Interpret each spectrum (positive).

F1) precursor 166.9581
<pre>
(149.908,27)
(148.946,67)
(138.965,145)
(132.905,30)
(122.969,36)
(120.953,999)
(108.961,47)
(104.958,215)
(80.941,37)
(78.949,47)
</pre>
Reads as inorganic or metal-containing ion.

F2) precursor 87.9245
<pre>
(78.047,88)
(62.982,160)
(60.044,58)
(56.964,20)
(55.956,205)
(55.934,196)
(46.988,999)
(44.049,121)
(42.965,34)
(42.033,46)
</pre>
Reads as inorganic or metal-containing ion.

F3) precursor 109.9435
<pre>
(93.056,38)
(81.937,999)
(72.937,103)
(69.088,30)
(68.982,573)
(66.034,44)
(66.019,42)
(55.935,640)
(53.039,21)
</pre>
Reads as inorganic or metal-containing ion.

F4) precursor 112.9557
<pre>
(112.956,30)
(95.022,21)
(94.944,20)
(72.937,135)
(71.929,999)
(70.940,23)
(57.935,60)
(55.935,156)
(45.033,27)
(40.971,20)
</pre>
Reads as inorganic or metal-containing ion.

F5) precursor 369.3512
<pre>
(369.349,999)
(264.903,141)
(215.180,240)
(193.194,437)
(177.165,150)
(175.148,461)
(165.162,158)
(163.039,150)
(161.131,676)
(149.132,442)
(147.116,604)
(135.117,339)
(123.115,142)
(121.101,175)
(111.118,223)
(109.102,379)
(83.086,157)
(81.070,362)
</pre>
Composition C27H45+; not identified further.
Peaks: 81.070 C6H9+; 83.086 C6H11+; 109.102 C8H13+; 121.101 C9H13+; 135.117 C10H15+; 147.116 C11H15+; 149.132 C11H17+; 175.148 C13H19+; 193.194 C14H25+; 369.349 C27H45+ (precursor)

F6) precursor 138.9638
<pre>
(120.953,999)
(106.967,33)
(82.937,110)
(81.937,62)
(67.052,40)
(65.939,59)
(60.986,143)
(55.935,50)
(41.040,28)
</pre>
Reads as inorganic or metal-containing ion.

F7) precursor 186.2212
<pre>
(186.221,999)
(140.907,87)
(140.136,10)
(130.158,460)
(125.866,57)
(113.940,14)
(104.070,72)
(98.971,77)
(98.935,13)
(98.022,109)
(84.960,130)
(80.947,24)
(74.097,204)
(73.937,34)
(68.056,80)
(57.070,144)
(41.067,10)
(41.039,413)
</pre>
Tentative composition C12H28N+. This spectrum alone may not be enough to confirm it.
Peaks: 41.039 C3H5+; 57.070 C4H9+; 74.097 C4H12N+; 130.158 C8H20N+; 186.221 C12H28N+ (precursor)

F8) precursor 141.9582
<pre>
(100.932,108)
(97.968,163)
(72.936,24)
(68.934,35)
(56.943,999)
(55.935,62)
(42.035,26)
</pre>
Reads as inorganic or metal-containing ion.

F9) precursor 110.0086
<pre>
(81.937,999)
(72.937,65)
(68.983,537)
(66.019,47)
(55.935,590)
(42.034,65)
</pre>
Reads as inorganic or metal-containing ion.

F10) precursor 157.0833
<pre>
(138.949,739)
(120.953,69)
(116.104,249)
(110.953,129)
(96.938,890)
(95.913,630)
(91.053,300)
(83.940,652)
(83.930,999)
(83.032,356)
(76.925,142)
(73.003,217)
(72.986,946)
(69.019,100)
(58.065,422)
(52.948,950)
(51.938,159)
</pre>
Reads as inorganic or metal-containing ion.

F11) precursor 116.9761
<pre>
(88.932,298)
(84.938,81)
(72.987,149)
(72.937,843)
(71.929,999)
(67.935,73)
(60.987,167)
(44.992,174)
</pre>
Reads as inorganic or metal-containing ion.

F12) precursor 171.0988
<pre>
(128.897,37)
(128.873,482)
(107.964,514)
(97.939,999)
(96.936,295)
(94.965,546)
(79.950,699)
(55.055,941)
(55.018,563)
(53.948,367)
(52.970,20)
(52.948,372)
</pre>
No annotation.

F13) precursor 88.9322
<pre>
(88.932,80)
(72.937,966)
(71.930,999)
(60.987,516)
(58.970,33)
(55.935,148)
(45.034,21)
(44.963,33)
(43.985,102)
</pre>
Reads as inorganic or metal-containing ion.

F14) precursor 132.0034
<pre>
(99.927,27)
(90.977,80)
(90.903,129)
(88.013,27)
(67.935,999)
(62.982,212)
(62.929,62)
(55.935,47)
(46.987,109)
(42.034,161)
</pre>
Reads as inorganic or metal-containing ion.

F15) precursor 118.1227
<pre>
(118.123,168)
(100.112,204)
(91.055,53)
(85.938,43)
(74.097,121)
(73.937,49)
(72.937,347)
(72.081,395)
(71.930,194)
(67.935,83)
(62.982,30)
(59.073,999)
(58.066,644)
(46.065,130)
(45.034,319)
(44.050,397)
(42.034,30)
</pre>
Likely N,N-Diethylethanolamine, CCN(CC)CCO (C6H15NO, [M+H]+). Class: Organonitrogen compounds.
Peaks: 44.050 C2H6N+; 46.065 C2H8N+; 58.066 C3H8N+; 72.081 C4H10N+; 74.097 C4H12N+; 100.112 C6H14N+; 118.123 C6H16NO+ (precursor)
Candidates for C6H15NO [M+H]+, with the chance of each: N,N-Diethylethanolamine, CCN(CC)CCO: 0.78; other: 0.22

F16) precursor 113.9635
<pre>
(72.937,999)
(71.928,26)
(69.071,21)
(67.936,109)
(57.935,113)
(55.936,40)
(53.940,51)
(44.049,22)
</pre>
Reads as inorganic or metal-containing ion.

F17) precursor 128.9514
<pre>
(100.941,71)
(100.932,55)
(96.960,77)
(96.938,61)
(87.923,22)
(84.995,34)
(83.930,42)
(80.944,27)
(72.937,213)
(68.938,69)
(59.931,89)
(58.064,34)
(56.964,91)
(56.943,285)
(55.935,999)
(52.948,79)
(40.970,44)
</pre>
Reads as inorganic or metal-containing ion.

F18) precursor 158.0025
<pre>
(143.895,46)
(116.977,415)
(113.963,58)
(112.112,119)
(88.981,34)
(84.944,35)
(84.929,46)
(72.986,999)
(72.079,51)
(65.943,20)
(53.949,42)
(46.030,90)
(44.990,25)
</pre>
Reads as inorganic or metal-containing ion.

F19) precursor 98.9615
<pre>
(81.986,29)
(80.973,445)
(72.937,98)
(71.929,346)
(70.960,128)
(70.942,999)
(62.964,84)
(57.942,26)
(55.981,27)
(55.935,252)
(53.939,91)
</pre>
Reads as inorganic or metal-containing ion.

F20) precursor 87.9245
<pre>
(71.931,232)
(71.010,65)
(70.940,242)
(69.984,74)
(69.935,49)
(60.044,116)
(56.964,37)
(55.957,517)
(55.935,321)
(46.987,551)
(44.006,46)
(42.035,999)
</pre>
Reads as inorganic or metal-containing ion.

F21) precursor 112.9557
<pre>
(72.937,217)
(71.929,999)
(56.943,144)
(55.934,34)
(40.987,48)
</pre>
Reads as inorganic or metal-containing ion.

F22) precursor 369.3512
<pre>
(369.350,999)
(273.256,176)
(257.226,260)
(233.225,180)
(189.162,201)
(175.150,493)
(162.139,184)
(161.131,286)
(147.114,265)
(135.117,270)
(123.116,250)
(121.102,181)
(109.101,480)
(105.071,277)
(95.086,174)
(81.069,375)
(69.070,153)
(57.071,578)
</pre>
Composition C27H45+; not identified further.

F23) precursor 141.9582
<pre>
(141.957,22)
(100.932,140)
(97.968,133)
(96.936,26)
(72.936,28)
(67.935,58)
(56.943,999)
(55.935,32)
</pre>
Reads as inorganic or metal-containing ion.

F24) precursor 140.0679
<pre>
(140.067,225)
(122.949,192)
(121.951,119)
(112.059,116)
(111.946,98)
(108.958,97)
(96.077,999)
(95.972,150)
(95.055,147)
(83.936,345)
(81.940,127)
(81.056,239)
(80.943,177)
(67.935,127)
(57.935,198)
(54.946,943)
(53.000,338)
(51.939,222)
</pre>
Tentative composition C5H11NNaO2+. This spectrum alone may not be enough to confirm it. Some main peaks are unassigned, so the spectrum may be mixed.

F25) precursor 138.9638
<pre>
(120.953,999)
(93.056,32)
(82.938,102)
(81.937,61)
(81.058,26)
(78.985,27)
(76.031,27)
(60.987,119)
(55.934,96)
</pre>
Reads as inorganic or metal-containing ion.

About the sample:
Organism or sample type: Homo sapiens
MS platform: 6545 Q-TOF LC/MS
Study: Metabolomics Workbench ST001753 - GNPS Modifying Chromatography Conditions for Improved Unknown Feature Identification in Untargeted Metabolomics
Tags: GNPS
